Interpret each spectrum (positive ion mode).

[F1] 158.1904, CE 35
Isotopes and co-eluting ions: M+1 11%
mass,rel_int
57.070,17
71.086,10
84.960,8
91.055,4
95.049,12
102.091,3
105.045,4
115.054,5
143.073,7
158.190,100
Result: Composition C10H24N+; not identified further. Elutes at 8.2 min.

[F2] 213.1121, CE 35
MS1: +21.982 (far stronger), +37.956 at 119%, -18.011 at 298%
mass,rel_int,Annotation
55.054,28,C4H7+
64.885,17,
67.054,18,C5H7+
69.070,19,C5H9+
75.026,19,
79.054,33,C6H7+
81.070,25,C6H9+
84.960,100,
88.076,27,
91.054,45,C7H7+
93.037,27,
93.070,74,C7H9+
95.049,34,C6H7O+
95.086,19,C7H11+
97.065,17,C6H9O+
101.060,20,C5H9O2+
107.049,19,C7H7O+
107.085,44,C8H11+
111.044,25,C6H7O2+
111.080,29,C7H11O+
117.070,19,C9H9+ (C2H8O4 lost)
121.065,21,C8H9O+ (C3H8O3 lost)
123.080,18,C8H11O+ (C3H6O3 lost)
135.080,71,C9H11O+ (C2H6O3 lost)
139.076,30,C8H11O2+ (C3H6O2 lost)
149.060,38,C9H9O2+ (C2H8O2 lost)
153.091,89,C9H13O2+ (C2H4O2 lost)
181.086,53,C10H13O3+ (CH4O lost)
Result: Composition C11H17O4+; not identified further. Confidence 0.99. Elutes at 8.2 min.

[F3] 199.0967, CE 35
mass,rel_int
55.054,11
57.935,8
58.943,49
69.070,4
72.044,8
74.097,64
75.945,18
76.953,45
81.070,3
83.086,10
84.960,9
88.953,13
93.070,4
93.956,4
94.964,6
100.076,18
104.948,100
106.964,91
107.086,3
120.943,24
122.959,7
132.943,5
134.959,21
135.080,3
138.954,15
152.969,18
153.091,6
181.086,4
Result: Ion formula probably C10H15O4+. Much of the strong signal is not assigned to this ion. The spectrum may be mixed. Elutes at 8.2 min.

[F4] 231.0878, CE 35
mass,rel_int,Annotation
60.991,4,
74.046,5,
84.960,5,
89.039,100,C7H5+
93.070,5,C7H9+
99.918,5,
105.034,9,C7H5O+
116.049,15,C8H6N+
117.057,14,C8H7N+•
134.060,7,C8H8NO+ (C3H3N3O lost)
135.080,5,C9H11O+ (C2N4O lost)
144.056,6,C8H6N3+ (C3H5NO2 lost)
145.063,12,C8H7N3+•
146.071,6,C8H8N3+ (C3H3NO2 lost)
176.910,5,
185.082,81,C10H9N4+ (CH2O2 lost)
217.253,5,
231.088,17,C11H11N4O2+ precursor
Result: [M+H]+ of C11H10N4O2; a weak lead is Hydralazine pyruvate hydrazone, CC(=NNc1nncc2ccccc12)C(=O)O or something close to it. Confidence 0.52. Elutes at 8.2 min.
Structure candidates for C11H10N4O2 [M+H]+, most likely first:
Hydralazine pyruvate hydrazone, CC(=NNc1nncc2ccccc12)C(=O)O, p=35%
none of these, p=65%

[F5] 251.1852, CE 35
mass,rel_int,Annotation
56.965,9,
59.049,100,C3H7O+
59.892,6,
112.846,7,
154.947,7,
161.129,7,
177.070,6,
205.012,8,
241.024,24,
243.003,20,
Result: Likely formula C12H26O5 ([M+H]+, ion C12H27O5+). Class: Organooxygen compounds. Confidence 0.73. The spectrum may be mixed. Elutes at 8.2 min.
Structure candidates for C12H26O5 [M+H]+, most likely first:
Tetrapropylene glycol, CC(O)COC(C)COC(C)COC(C)CO, p=20%
CC(O)COC(C)COCC(C)OCC(C)O, p=5%
COCCOCC(C)OC(C)COCCOC, p=3%
none of these, p=72%

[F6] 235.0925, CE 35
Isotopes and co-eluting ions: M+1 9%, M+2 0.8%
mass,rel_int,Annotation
56.050,67,C3H6N+
58.065,1,
60.045,4,
74.060,8,C3H8NO+
86.060,12,C4H8NO+
88.040,6,C3H6NO2+
102.055,100,C4H8NO2+ from *CCNCC(=O)O
114.055,7,C5H8NO2+
132.066,32,C5H10NO3+
143.082,3,
160.061,25,C6H10NO4+ from *CCN(CC(=O)O)CC(=O)O
171.077,1,
189.087,11,C7H13N2O4+ (CH2O2 lost)
217.082,5,C8H13N2O5+ (H2O lost)
235.093,9,C8H15N2O6+ precursor
Result: [M+H]+ of C8H14N2O6, probably Ethylenediaminetriacetic acid, O=C(O)CNCCN(CC(=O)O)CC(=O)O. Class: Carboxylic acids and derivatives. Confidence 0.71. Elutes at 8.2 min.
Structure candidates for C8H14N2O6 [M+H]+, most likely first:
Ethylenediaminetriacetic acid, O=C(O)CNCCN(CC(=O)O)CC(=O)O, p=71%
none of these, p=29%

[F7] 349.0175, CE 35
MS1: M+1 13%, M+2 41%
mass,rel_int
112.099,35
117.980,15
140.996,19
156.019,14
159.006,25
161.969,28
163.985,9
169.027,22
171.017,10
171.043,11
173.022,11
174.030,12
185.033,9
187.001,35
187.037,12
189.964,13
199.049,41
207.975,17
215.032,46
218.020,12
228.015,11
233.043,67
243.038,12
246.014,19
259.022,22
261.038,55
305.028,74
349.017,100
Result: Mass differences fit CO2 to 305.028. No formula scored well. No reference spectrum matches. Elutes at 8.2 min.

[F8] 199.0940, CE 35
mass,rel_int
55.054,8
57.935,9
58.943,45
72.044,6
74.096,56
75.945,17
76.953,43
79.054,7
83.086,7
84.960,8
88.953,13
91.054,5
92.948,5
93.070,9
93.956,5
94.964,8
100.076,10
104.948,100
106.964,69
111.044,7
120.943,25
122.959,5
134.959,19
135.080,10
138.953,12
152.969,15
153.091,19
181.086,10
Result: Small ions: 83.086 C6H11+, 55.054 C4H7+. No formula scored well. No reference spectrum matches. The spectrum may be mixed. Elutes at 8.3 min.

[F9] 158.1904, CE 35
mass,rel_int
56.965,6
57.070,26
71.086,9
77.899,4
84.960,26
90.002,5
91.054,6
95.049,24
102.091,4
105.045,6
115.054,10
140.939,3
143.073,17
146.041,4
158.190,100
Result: Composition C10H24N+; not identified further. Elutes at 8.3 min.

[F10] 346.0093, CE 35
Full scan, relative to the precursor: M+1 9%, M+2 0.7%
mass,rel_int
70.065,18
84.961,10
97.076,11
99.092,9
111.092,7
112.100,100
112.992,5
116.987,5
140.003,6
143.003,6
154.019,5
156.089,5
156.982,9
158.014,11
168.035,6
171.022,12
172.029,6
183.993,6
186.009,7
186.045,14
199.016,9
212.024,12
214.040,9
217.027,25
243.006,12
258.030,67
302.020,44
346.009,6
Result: Mass differences fit CO2 to 302.020. Small ions: 111.092 C6H11N2+, 99.092 C5H11N2+, 97.076 C5H9N2+, 70.065 C4H8N+. Possible markers: 70.065 (proline immonium). No formula scored well. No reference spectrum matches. Elutes at 8.3 min.

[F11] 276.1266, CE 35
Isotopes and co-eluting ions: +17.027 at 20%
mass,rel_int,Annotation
56.050,22,C3H6N+
58.995,28,C2H3S+
67.054,21,C5H7+
69.070,16,C5H9+
76.022,25,C2H6NS+
79.054,12,C6H7+
81.070,10,C6H9+
86.006,40,C3H4NS+
86.990,15,C3H3OS+
91.054,13,C7H7+
93.070,39,C7H9+
95.086,15,C7H11+
97.011,40,C5H5S+
107.086,14,C8H11+
109.101,31,C8H13+
119.086,13,C9H11+
132.011,43,C4H6NO2S+
135.081,12,C9H11O+
137.096,8,C9H13O+
151.057,10,C9H11S+
154.122,41,C9H16NO+
158.013,17,
172.133,12,C9H18NO2+
195.083,16,C11H15OS+ (CH7NO3 lost)
212.110,53,C11H18NOS+ (CH2O2 + H2O lost)
230.121,36,C11H20NO2S+ (CH2O2 lost)
258.116,26,C12H20NO3S+ (H2O lost)
276.126,100,C12H22NO4S+ precursor
Result: Tentatively 2-(7-carboxyheptyl)-1,3-thiazolidine-4-carboxylic acid, O=C(O)CCCCCCCC1NC(C(=O)O)CS1 (C12H21NO4S, [M+H]+). Confidence 0.67. Elutes at 8.3 min.
Structure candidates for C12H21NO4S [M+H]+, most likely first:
2-(7-carboxyheptyl)-1,3-thiazolidine-4-carboxylic acid, O=C(O)CCCCCCCC1NC(C(=O)O)CS1, p=67%
none of these, p=33%

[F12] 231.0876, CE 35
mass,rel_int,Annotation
56.965,15,
60.081,16,
69.054,11,
79.064,11,
89.039,100,C7H5+
93.070,27,C7H9+
105.034,17,C7H5O+
117.057,13,C8H7N+•
135.080,19,C9H11O+ (C2N4O lost)
145.063,21,C8H7N3+•
153.091,16,
181.086,18,
185.082,59,C10H9N4+ (CH2O2 lost)
190.984,13,
Result: Tentatively Hydralazine pyruvate hydrazone, CC(=NNc1nncc2ccccc12)C(=O)O (C11H10N4O2, [M+H]+). Confidence 0.57. Elutes at 8.3 min.
Structure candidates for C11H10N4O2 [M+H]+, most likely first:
Hydralazine pyruvate hydrazone, CC(=NNc1nncc2ccccc12)C(=O)O, p=57%
none of these, p=43%

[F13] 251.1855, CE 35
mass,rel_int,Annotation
54.897,10,
56.965,9,
59.049,100,C3H7O+
84.960,17,
95.049,12,C6H7O+
101.902,10,
223.012,12,
241.023,28,
243.002,17,
Result: Likely formula C12H26O5 ([M+H]+, ion C12H27O5+). Class: Organooxygen compounds. Confidence 0.73. The spectrum may be mixed. Elutes at 8.3 min.
Structure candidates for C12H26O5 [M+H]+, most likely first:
Tetrapropylene glycol, CC(O)COC(C)COC(C)COC(C)CO, p=20%
CC(O)COC(C)COCC(C)OCC(C)O, p=5%
COCCOCC(C)OC(C)COCCOC, p=3%
none of these, p=72%

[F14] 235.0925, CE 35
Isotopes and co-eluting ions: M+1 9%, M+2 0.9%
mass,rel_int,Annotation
56.050,63,C3H6N+
58.065,1,
60.045,3,
74.060,9,C3H8NO+
86.060,12,C4H8NO+
88.040,6,C3H6NO2+
102.055,100,C4H8NO2+ from *CCNCC(=O)O
114.055,7,C5H8NO2+
132.066,33,C5H10NO3+
143.082,3,
160.061,25,C6H10NO4+ from *CCN(CC(=O)O)CC(=O)O
171.077,1,
189.087,12,C7H13N2O4+ (CH2O2 lost)
217.082,6,C8H13N2O5+ (H2O lost)
235.093,11,C8H15N2O6+ precursor
Result: [M+H]+ of C8H14N2O6, probably Ethylenediaminetriacetic acid, O=C(O)CNCCN(CC(=O)O)CC(=O)O. Confidence 0.71. Elutes at 8.3 min.
Structure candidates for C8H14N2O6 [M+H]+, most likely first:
Ethylenediaminetriacetic acid, O=C(O)CNCCN(CC(=O)O)CC(=O)O, p=71%
none of these, p=29%

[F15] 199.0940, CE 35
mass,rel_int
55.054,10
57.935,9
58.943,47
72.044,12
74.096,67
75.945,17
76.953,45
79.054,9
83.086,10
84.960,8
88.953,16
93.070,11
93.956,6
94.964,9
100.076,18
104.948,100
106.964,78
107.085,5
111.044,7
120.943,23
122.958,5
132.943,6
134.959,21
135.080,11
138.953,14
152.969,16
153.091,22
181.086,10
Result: Small ions: 83.086 C6H11+, 55.054 C4H7+. No formula scored well. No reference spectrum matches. The spectrum may be mixed. Elutes at 8.3 min.

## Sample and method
Mass spectrometer: Thermo Orbitrap ID-X tribrid
Run type: pooled QC
Sample metadata: material: Blood (plasma); chromatography: Reversed phase; Thermo Accucore C18 (100 2.1mm, 2.6um)
Project: Metabolomics of COVID patients
Repository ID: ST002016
